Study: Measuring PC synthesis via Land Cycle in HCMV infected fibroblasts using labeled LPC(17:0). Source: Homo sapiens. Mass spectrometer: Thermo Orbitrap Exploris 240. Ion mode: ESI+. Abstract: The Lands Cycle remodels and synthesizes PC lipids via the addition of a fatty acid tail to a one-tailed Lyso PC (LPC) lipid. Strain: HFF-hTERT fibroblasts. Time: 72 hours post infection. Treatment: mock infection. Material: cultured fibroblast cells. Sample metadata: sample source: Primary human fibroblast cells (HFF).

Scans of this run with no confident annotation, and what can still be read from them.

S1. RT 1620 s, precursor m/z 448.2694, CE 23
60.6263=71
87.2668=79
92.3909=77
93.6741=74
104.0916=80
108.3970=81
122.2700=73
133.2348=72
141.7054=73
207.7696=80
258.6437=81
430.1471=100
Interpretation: Best ion formula, uncertain: C25H38NO6+. Much of the strong signal is not assigned to this ion.

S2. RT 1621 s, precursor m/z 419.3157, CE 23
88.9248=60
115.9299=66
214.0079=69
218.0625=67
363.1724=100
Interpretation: Best ion formula, uncertain: C26H43O4+. This scan alone may not settle the call. Much of the strong signal is not assigned to this ion. The spectrum may be mixed.

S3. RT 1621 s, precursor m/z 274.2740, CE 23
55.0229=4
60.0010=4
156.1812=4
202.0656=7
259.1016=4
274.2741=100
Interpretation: Best ion formula, uncertain: C16H36NO2+.
